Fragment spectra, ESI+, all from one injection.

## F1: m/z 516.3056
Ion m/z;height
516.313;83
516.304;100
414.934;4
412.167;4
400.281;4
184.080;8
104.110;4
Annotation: Tentative composition C24H48NNaO7P+. Eluted at 1.6 min.

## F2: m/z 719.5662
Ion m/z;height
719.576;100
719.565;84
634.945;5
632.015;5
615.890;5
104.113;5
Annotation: Tentative composition C39H80N2O7P+. This scan alone may not settle the call. Eluted at 6.9 min.

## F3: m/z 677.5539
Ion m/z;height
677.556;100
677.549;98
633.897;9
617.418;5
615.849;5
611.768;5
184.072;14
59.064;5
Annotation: Tentative composition C37H78N2O6P+. Eluted at 7.9 min.

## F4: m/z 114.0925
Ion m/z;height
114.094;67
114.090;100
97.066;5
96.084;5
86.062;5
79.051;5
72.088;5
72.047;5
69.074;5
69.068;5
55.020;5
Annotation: Tentative composition C6H12NO+. Eluted at 11.5 min.

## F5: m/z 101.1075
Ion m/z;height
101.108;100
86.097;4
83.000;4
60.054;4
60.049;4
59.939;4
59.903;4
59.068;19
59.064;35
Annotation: Tentative composition C5H13N2+. Eluted at 18.0 min.

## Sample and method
Organism or sample type: Homo sapiens
Preparation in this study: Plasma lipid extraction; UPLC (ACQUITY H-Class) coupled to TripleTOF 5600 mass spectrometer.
Material: plasma
Clinical group: cervical intraepithelial neoplasia grade 1
Title: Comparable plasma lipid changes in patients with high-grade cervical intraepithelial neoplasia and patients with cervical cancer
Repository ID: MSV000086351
